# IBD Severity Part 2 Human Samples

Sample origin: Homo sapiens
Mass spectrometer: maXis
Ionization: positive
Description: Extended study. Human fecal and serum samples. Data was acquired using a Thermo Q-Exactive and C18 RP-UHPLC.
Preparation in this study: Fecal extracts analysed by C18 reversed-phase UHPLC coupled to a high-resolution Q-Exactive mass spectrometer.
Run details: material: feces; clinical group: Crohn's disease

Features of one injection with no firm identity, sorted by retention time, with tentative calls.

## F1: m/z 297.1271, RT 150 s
70.064, 7 = C4H8N+
84.079, 8 = C5H10N+
86.095, 10 = C5H12N+
91.051, 9
93.070, 8
98.094, 7
103.052, 13
111.084, 8
113.061, 6
120.079, 100 = C8H10N+
121.083, 11
129.101, 13 = C6H13N2O+
158.922, 10
176.945, 6
181.095, 7 = C9H13N2O2+
206.096, 7
209.134, 7 = C13H21S+
212.089, 6
Annotation: [M+H]+ of C14H20N2O3S; a weak lead is H-Phe-Met-OH, CSCCC(NC(=O)C(N)Cc1ccccc1)C(=O)O or something close to it. Likely class: Carboxylic acids and derivatives.
Possible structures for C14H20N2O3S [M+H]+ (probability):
H-Phe-Met-OH, CSCCC(NC(=O)C(N)Cc1ccccc1)C(=O)O, p=0.62
none of these, p=0.38

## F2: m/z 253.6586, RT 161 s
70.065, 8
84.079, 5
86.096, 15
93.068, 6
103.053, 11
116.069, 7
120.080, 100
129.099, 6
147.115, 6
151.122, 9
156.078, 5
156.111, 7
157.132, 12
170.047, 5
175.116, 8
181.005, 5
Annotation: No confident match or formula.

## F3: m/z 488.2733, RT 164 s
72.080, 29 = C4H10N+
84.045, 11
84.080, 8 = C5H10N+
86.095, 61 = C5H12N+
102.054, 21 = C4H8NO2+
110.070, 10 = C5H8N3+
132.102, 28 = C6H14NO2+
136.072, 9
143.116, 100 = C7H15N2O+
171.112, 27 = C8H15N2O2+
183.107, 11 = C4H15N4O4+
187.071, 9 = C7H11N2O4+
189.122, 30 = C8H17N2O3+
201.124, 11
215.139, 8 = C10H19N2O3+
225.123, 8
254.151, 14 = C17H20NO+
300.151, 13
Annotation: Likely formula C21H37N5O8 ([M+H]+, ion C21H38N5O8+).

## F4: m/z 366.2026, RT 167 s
84.080, 9 = C5H10N+
86.095, 19 = C5H12N+
101.069, 5 = C4H9N2O+
103.055, 4
110.071, 9 = C5H8N3+
116.069, 6 = C5H10NO2+
119.049, 8 = C8H7O+
120.080, 7 = C8H10N+
121.082, 4
129.100, 11 = C6H13N2O+
130.084, 4
130.101, 6
136.075, 100 = C8H10NO+
137.077, 13
139.036, 4
173.127, 4 = C8H17N2O2+
187.095, 4
207.113, 4 = C11H15N2O2+
Annotation: [M+H]+ of C18H27N3O5; a weak lead is Tyr-Ala-Leu, CC(C)CC(NC(=O)C(C)NC(=O)C(N)Cc1ccc(O)cc1)C(=O)O or something close to it.
Possible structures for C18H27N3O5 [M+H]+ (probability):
Tyr-Ala-Leu, CC(C)CC(NC(=O)C(C)NC(=O)C(N)Cc1ccc(O)cc1)C(=O)O, p=0.10
Tyr-Leu-Ala, CC(C)CC(NC(=O)C(N)Cc1ccc(O)cc1)C(=O)NC(C)C(=O)O, p=0.04
none of these, p=0.86

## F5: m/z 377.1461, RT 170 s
69.030, 4
70.064, 5 = C4H8N+
72.080, 8 = C4H10N+
84.079, 8 = C5H10N+
86.095, 5 = C5H12N+
120.079, 20 = C8H10N+
136.074, 5 = C8H10NO+
141.102, 8 = C7H13N2O+
159.095, 5
172.087, 40
173.090, 8
198.065, 13 = C11H8N3O+
200.082, 15
216.076, 20 = C11H10N3O2+
233.163, 8 = C14H21N2O+
243.088, 100
244.087, 16
377.143, 22 = precursor
Annotation: Likely Riboflavin, Cc1cc2nc3c(=O)[nH]c(=O)nc-3n(CC(O)C(O)C(O)CO)c2cc1C (C17H20N4O6, [M+H]+). Likely class: Pteridines and derivatives.
Possible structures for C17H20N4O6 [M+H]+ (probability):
Riboflavin, Cc1cc2nc3c(=O)[nH]c(=O)nc-3n(CC(O)C(O)C(O)CO)c2cc1C, p=0.88
none of these, p=0.12

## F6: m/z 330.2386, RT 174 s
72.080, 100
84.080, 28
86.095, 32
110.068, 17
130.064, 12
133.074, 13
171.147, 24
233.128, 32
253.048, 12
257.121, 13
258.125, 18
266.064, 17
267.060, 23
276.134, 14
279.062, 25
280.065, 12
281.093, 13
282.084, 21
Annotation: Composition C16H32N3O4+; not identified further. A better scan would help confirm this.

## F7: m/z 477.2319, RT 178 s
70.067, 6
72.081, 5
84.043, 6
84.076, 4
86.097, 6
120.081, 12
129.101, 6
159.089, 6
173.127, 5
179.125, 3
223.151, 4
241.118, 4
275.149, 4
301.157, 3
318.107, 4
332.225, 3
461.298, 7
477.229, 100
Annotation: Low-mass fragments fit 86.097 C5H12N+, 72.081 C4H10N+.

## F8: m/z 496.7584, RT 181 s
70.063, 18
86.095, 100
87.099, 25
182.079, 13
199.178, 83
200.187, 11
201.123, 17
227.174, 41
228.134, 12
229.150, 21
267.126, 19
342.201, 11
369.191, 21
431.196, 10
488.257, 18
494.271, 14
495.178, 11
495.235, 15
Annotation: Low-mass fragments fit 86.095 C5H12N+.

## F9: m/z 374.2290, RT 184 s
70.064, 9 = C4H8N+
84.044, 29 = C4H6NO+
86.095, 100 = C5H12N+
96.043, 7 = C5H6NO+
102.053, 28 = C4H8NO2+
110.068, 8
120.080, 18 = C8H10N+
129.070, 7
130.084, 7 = C6H12NO2+
132.102, 12 = C6H14NO2+
141.067, 8
152.104, 6
156.077, 6
170.114, 8
188.069, 6 = C11H10NO2+
197.128, 23 = C10H17N2O2+
215.138, 25 = C10H19N2O3+
222.130, 6 = C9H20NO5+
Annotation: Ion formula probably C17H32N3O6+.
Possible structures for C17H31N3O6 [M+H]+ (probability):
Ile-Glu-Ile, CCC(C)C(N)C(=O)NC(CCC(=O)O)C(=O)NC(C(=O)O)C(C)CC, p=0.15
Ile-Glu-Leu, CCC(C)C(N)C(=O)NC(CCC(=O)O)C(=O)NC(CC(C)C)C(=O)O, p=0.08
Leu-Glu-Ile, CCC(C)C(NC(=O)C(CCC(=O)O)NC(=O)C(N)CC(C)C)C(=O)O, p=0.07
Leu-Glu-Leu, CC(C)CC(N)C(=O)NC(CCC(=O)O)C(=O)NC(CC(C)C)C(=O)O, p=0.05
none of these, p=0.65

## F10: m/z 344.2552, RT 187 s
70.064, 10 = C4H8N+
72.080, 15 = C4H10N+
81.051, 4
84.042, 4
84.080, 4
86.095, 100 = C5H12N+
110.071, 8 = C5H8N3+
120.081, 11 = C8H10N+
122.087, 5
136.075, 7 = C8H10NO+
147.042, 4
156.072, 6
207.088, 5
250.113, 5
267.065, 8
270.085, 5
327.137, 4
341.108, 4
Annotation: Ion formula probably C17H34N3O4+.
Possible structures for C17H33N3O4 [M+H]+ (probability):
Leu-Val-Ile, CCC(C)C(NC(=O)C(NC(=O)C(N)CC(C)C)C(C)C)C(=O)O, p=0.06
Leu-Ile-Val, CCC(C)C(NC(=O)C(N)CC(C)C)C(=O)NC(C(=O)O)C(C)C, p=0.06
Ile-Ile-Val, CCC(C)C(N)C(=O)NC(C(=O)NC(C(=O)O)C(C)C)C(C)CC, p=0.04
none of these, p=0.84

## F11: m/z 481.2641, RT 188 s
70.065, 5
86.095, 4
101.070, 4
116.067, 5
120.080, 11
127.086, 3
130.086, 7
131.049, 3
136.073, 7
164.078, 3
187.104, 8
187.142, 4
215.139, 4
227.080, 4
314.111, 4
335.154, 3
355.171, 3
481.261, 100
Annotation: Low-mass fragments fit 130.086 C6H12NO2+, 120.080 C8H10N+, 101.070 C4H9N2O+, 86.095 C5H12N+, 70.065 C4H8N+.

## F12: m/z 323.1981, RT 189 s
83.084, 8 = C6H11+
86.095, 6 = C5H12N+
109.062, 5
120.080, 8 = C8H10N+
122.059, 4 = C7H8NO+
123.067, 4
126.090, 9 = C7H12NO+
136.075, 96 = C8H10NO+
137.077, 6
164.069, 100 = C9H10NO2+
182.081, 16
185.098, 4
204.135, 5
217.100, 4
223.143, 5 = C12H19N2O2+
248.158, 4
277.065, 5
280.085, 4
Annotation: Ion formula probably C17H27N2O4+.

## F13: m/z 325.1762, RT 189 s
83.083, 4
91.054, 5 = C7H7+
96.078, 4
122.058, 9 = C7H8NO+
124.074, 6 = C7H10NO+
126.091, 8 = C7H12NO+
136.074, 91 = C8H10NO+
137.060, 5
137.076, 7
164.069, 100 = C9H10NO2+
165.071, 11
182.081, 7 = C9H12NO3+
257.124, 4
265.062, 5
275.131, 10
277.063, 4
280.086, 4
310.097, 4
Annotation: Ion formula probably C16H25N2O5+. The call may need more than this one scan.

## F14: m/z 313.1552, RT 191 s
70.066, 4
79.054, 3
86.094, 3
92.056, 2
93.067, 4
94.067, 2
103.053, 15 = C8H7+
110.069, 2
120.079, 100 = C8H10N+
121.084, 11
126.089, 2
131.047, 2
158.014, 3
180.095, 3
223.070, 2
243.068, 2
247.048, 2
311.182, 2
Annotation: Likely Phe-Phe, NC(Cc1ccccc1)C(=O)NC(Cc1ccccc1)C(=O)O or a close isomer (C18H20N2O3, [M+H]+). A better scan would help confirm this.
Possible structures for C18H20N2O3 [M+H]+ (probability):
Phe-Phe, NC(Cc1ccccc1)C(=O)NC(Cc1ccccc1)C(=O)O, p=0.83
none of these, p=0.17

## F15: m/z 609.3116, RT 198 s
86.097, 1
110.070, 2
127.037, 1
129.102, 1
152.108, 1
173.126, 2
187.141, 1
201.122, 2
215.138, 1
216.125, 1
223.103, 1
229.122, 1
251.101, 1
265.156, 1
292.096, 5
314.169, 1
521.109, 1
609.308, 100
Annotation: Low-mass fragments fit 129.102 C6H13N2O+, 86.097 C5H12N+.

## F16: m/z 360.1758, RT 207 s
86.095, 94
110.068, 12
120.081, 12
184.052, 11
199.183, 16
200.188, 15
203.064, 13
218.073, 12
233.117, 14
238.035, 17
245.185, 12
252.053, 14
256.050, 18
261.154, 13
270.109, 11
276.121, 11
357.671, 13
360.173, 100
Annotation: Low-mass fragments fit 120.081 C8H10N+, 86.095 C5H12N+.

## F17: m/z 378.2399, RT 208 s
70.062, 4
72.079, 10 = C4H10N+
84.078, 4
86.095, 22 = C5H12N+
104.052, 5
110.070, 7 = C5H8N3+
120.080, 100 = C8H10N+
121.083, 16
132.080, 4 = C9H10N+
156.079, 3
166.087, 5
168.101, 3
172.110, 6 = C12H14N+
185.164, 7 = C10H21N2O+
219.147, 7 = C13H19N2O+
233.157, 4
238.033, 3
279.171, 4
Annotation: Likely formula C20H31N3O4 ([M+H]+, ion C20H32N3O4+). A better scan would help confirm this.
Possible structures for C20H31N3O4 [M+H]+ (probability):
Val-Phe-Ile, CCC(C)C(NC(=O)C(Cc1ccccc1)NC(=O)C(N)C(C)C)C(=O)O, p=0.04
Phe-Val-Ile, CCC(C)C(NC(=O)C(NC(=O)C(N)Cc1ccccc1)C(C)C)C(=O)O, p=0.03
Val-Phe-Leu, CC(C)CC(NC(=O)C(Cc1ccccc1)NC(=O)C(N)C(C)C)C(=O)O, p=0.03
Phe-Val-Leu, CC(C)CC(NC(=O)C(NC(=O)C(N)Cc1ccccc1)C(C)C)C(=O)O, p=0.03
Leu-Val-Phe, CC(C)CC(N)C(=O)NC(C(=O)NC(Cc1ccccc1)C(=O)O)C(C)C, p=0.03
none of these, p=0.84

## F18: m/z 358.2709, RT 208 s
83.085, 4 = C6H11+
86.096, 100 = C5H12N+
87.097, 6
146.060, 4
159.079, 4
161.071, 5
181.064, 4 = C13H9O+
196.097, 9
197.073, 3
198.113, 3
199.179, 17 = C11H23N2O+
217.041, 4
223.068, 4
245.185, 5 = C12H25N2O3+
247.089, 5
258.108, 4
261.132, 4
319.116, 3
Annotation: Likely formula C18H35N3O4 ([M+H]+, ion C18H36N3O4+).
Possible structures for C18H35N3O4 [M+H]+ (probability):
Leu-leu-leu, CC(C)CC(N)C(=O)NC(CC(C)C)C(=O)NC(CC(C)C)C(=O)O, p=0.23
Ile-Ile-Ile, CCC(C)C(N)C(=O)NC(C(=O)NC(C(=O)O)C(C)CC)C(C)CC, p=0.18
Leu-Ile-Ile, CCC(C)C(NC(=O)C(NC(=O)C(N)CC(C)C)C(C)CC)C(=O)O, p=0.05
Leu-Leu-Ile, CCC(C)C(NC(=O)C(CC(C)C)NC(=O)C(N)CC(C)C)C(=O)O, p=0.04
Ile-Ile-Leu, CCC(C)C(N)C(=O)NC(C(=O)NC(CC(C)C)C(=O)O)C(C)CC, p=0.04
none of these, p=0.46

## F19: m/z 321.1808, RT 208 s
108.080, 37 = C7H10N+
120.084, 7
124.074, 8 = C7H10NO+
126.090, 12 = C7H12NO+
132.081, 7
134.094, 7
136.075, 85 = C8H10NO+
137.082, 13
150.091, 22 = C9H12NO+
164.068, 68
166.083, 11
178.085, 11 = C10H12NO2+
180.100, 8 = C10H14NO2+
196.096, 100 = C10H14NO3+
197.103, 7
235.127, 7
246.136, 7
321.181, 7 = precursor
Annotation: Ion formula probably C17H25N2O4+. Another ion of the same compound would help confirm this.

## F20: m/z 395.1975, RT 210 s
84.080, 8 = C5H10N+
89.059, 8
110.069, 14
117.072, 6
120.079, 9 = C8H10N+
126.094, 11
130.064, 6 = C9H8N+
209.088, 6
210.080, 7
212.108, 19
225.104, 6
226.121, 38 = C15H16NO+
238.041, 6
248.109, 6
271.119, 100
272.125, 36 = C16H18NO3+
279.116, 8 = C22H15+
377.203, 7
Annotation: Ion formula probably C23H27N2O4+.

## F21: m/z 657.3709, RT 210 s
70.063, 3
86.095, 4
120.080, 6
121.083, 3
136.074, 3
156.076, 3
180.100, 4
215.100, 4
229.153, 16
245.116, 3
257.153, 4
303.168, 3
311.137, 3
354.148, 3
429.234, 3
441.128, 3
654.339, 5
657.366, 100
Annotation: Low-mass fragments fit 120.080 C8H10N+, 86.095 C5H12N+.

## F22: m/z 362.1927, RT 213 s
86.095, 36 = C5H12N+
116.073, 22
120.082, 35
169.016, 18
177.052, 18
180.101, 28 = C10H14NO2+
181.099, 17 = C14H13+
187.142, 35 = C9H19N2O2+
207.115, 19
218.120, 26
232.098, 17
233.064, 23 = C9H13O7+
261.080, 18
263.083, 22 = C9H15N2O7+
290.137, 19
319.895, 18
359.685, 21
362.189, 100 = precursor
Annotation: Ion formula probably C15H28N3O7+. The call may need more than this one scan.
Possible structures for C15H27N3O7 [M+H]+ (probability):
Ile-Thr-Glu, CCC(C)C(N)C(=O)NC(C(=O)NC(CCC(=O)O)C(=O)O)C(C)O, p=0.16
none of these, p=0.84

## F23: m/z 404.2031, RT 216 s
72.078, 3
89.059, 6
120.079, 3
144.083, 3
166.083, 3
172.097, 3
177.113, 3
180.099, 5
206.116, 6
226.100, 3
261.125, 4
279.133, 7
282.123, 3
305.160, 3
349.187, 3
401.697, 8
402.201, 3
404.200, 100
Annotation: Low-mass fragments fit 89.059 C4H9O2+.

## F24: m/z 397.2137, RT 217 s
83.084, 7 = C6H11+
120.079, 9 = C8H10N+
124.076, 12 = C7H10NO+
126.089, 9
132.081, 3
138.090, 3
150.090, 3
180.100, 25 = C10H14NO2+
181.105, 9
198.091, 5 = C13H12NO+
212.106, 17 = C14H14NO+
213.113, 4
226.127, 3
272.127, 100 = C16H18NO3+
273.130, 25
294.065, 3
296.067, 3
308.081, 8
Annotation: Ion formula probably C23H29N2O4+.

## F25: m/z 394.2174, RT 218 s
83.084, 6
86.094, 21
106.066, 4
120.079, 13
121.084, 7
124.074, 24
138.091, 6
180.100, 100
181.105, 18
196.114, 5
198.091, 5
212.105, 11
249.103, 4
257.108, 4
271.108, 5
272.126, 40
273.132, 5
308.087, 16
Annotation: Low-mass fragments fit 138.091 C8H12NO+, 120.079 C8H10N+, 83.084 C6H11+.
